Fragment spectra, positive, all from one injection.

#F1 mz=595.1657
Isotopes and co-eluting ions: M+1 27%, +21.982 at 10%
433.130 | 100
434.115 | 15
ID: Composition C27H31O15+; not identified further. A better scan would help confirm this. Confidence 0.94. Observed at 24.8 min. Energy setting: 35.

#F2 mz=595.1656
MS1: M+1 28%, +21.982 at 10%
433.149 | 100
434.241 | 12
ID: Composition C27H31O15+; not identified further. A better scan would help confirm this. Confidence 0.94. Observed at 24.9 min. Energy setting: 35.

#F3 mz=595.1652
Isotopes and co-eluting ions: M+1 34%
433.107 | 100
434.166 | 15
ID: Composition C27H31O15+; not identified further. A better scan would help confirm this. Some main peaks are unassigned, so the spectrum may be mixed. Observed at 24.9 min. Energy setting: 35.

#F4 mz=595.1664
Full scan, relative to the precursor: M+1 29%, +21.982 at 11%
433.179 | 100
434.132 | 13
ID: Composition C27H31O15+; not identified further. A better scan would help confirm this. Some main peaks are unassigned, so the spectrum may be mixed. Observed at 24.9 min. Energy setting: 35.

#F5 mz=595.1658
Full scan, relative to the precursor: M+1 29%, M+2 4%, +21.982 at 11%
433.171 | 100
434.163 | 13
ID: Composition C27H31O15+; not identified further. A better scan would help confirm this. Observed at 24.9 min. Energy setting: 35.

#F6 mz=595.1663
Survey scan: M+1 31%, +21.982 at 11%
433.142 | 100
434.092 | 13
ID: Composition C27H31O15+; not identified further. A better scan would help confirm this. Some main peaks are unassigned, so the spectrum may be mixed. Observed at 24.9 min. Energy setting: 35.

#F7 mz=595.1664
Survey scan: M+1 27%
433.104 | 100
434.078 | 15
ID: Composition C27H31O15+; not identified further. A better scan would help confirm this. Some main peaks are unassigned, so the spectrum may be mixed. Observed at 24.9 min. Energy setting: 35.

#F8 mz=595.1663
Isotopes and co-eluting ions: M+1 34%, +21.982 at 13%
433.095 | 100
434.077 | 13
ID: Composition C27H31O15+; not identified further. A better scan would help confirm this. Confidence 0.94. Observed at 24.9 min. Energy setting: 35.

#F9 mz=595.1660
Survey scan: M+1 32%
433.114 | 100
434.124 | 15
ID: Composition C27H31O15+; not identified further. A better scan would help confirm this. Confidence 0.94. Observed at 25.0 min. Energy setting: 35.

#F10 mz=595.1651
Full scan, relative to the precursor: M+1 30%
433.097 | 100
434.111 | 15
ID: Composition C27H31O15+; not identified further. A better scan would help confirm this. Confidence 0.94. Observed at 25.0 min. Energy setting: 35.

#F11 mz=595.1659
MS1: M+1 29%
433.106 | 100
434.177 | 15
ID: Composition C27H31O15+; not identified further. A better scan would help confirm this. Some main peaks are unassigned, so the spectrum may be mixed. Observed at 25.0 min. Energy setting: 35.

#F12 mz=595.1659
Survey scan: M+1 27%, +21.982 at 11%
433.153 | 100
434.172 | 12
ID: Composition C27H31O15+; not identified further. A better scan would help confirm this. Observed at 25.0 min. Energy setting: 35.

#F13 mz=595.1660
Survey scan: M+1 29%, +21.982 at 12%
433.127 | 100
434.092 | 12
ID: Composition C27H31O15+; not identified further. A better scan would help confirm this. Confidence 0.94. Observed at 25.0 min. Energy setting: 35.

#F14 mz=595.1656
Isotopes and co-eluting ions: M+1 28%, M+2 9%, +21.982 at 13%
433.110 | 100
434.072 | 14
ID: Best ion formula, uncertain: C27H31O15+. A better scan would help confirm this. Confidence 0.71. Observed at 25.0 min. Energy setting: 35.

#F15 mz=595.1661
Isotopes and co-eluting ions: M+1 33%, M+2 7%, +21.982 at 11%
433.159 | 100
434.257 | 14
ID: Composition C27H31O15+; not identified further. A better scan would help confirm this. Observed at 25.0 min. Energy setting: 35.

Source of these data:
Listed for the study as a whole: Lotus japonicus, blank sample
Acquired on: LTQ-FT (Thermo Fisher Scientific)
Run details: ecotype: MG-20; organism: Lotus japonicus; tissue: flower
Study: Lotus japonicus flower metabolite analysis
